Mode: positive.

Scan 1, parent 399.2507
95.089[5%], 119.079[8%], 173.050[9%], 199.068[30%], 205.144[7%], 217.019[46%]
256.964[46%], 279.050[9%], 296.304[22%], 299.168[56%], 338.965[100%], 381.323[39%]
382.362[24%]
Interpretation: Best ion formula, uncertain: C18H40O7P+. A better scan would help confirm this. It comes off at 114 s.

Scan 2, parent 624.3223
203.007[8%], 262.080[4%], 279.233[5%] [C18H31O2+], 461.206[37%] [C23H35NaO6P+ (loss of C7H17NO3)], 483.251[31%], 483.289[4%]
503.197[32%], 521.213[7%], 542.321[100%] [C26H50NNaO7P+ (loss of C4H2O2)], 564.232[22%], 564.284[8%], 564.314[14%]
589.446[11%], 611.343[10%], 624.324[100%] [C30H52NNaO9P+ precursor]
Interpretation: A weak lead: PC 22:4;O, C30H52NO9P, [M+Na]+. It comes off at 84 s.

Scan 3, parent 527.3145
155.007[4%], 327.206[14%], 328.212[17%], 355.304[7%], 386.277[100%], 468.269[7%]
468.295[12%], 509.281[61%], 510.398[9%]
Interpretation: Best ion formula, uncertain: C28H48O7P+. Another ion of the same compound would help confirm this. It comes off at 80 s.

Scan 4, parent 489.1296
177.119[5%], 178.083[3%] [C5H12N3O4+], 186.102[4%], 193.098[4%], 195.037[4%], 203.118[10%] [C12H15N2O+]
204.094[7%] [C16H12+•], 217.107[4%] [C10H17O5+], 217.131[7%], 219.115[14%], 245.124[17%] [C9H17N4O4+], 260.152[45%]
294.993[3%], 447.106[3%] [C20H20ClN4O6+ (loss of CH2N2)], 447.123[17%], 448.097[23%], 471.296[5%], 489.128[100%] [C21H22ClN6O6+ precursor]
Interpretation: Likely C=CCN(CC=C)c1cc(NC(C)=O)c(N=Nc2c(Cl)cc([N+](=O)[O-])cc2[N+](=O)[O-])cc1OC (C21H21ClN6O6, [M+H]+). Likely class: Benzene and substituted derivatives. It comes off at 114 s.
Structure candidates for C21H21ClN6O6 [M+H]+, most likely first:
- C=CCN(CC=C)c1cc(NC(C)=O)c(N=Nc2c(Cl)cc([N+](=O)[O-])cc2[N+](=O)[O-])cc1OC 0.71
- not listed 0.29

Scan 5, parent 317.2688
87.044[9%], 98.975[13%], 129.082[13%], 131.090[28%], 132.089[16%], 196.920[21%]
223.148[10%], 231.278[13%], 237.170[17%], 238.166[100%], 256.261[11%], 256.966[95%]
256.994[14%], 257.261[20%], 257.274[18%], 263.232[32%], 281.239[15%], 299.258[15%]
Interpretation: Best ion formula, uncertain: C18H37O4+. The call may need more than this one scan. Some main peaks are unassigned, so the spectrum may be mixed. It comes off at 121 s.

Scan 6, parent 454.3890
71.089[1%], 85.027[4%], 100.111[1%] [C6H14N+], 149.023[6%], 249.257[1%], 279.239[1%]
320.200[3%], 373.345[2%], 391.358[10%] [C26H47O2+ (loss of CH5NO2)], 394.226[1%], 395.309[5%], 395.338[5%]
401.325[1%], 401.346[4%] [C27H45O2+ (loss of 2 H2O + NH3)], 419.355[13%] [C27H47O3+ (loss of H2O + NH3)], 419.372[4%], 437.365[3%] [C27H49O4+ (loss of NH3)], 454.389[100%] [C27H52NO4+ precursor]
Interpretation: Best ion formula, uncertain: C27H52NO4+. It comes off at 146 s.

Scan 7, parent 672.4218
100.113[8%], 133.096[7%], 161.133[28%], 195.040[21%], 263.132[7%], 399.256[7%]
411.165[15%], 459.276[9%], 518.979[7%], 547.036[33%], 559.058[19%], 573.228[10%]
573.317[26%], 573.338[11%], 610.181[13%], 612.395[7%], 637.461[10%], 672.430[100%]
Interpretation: By mass alone: 161.133 C12H17+, 100.113 C6H14N+. No formula scored well. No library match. It comes off at 194 s.

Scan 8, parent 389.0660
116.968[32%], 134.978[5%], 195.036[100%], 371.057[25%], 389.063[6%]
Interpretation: The ion at 195.036 would be the monomer if this is a proton-bound dimer. Mass differences fit H2O to 371.057. Candidate ion formulas, none certain: C13H18N4O6PS+ (score 0.11, explains 91%). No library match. It comes off at 71 s.

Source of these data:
Sample origin: Homo sapiens
Run details: material: fasted plasma; clinical group: bipolar disorder (type I); method: positive mode QTOF
Project: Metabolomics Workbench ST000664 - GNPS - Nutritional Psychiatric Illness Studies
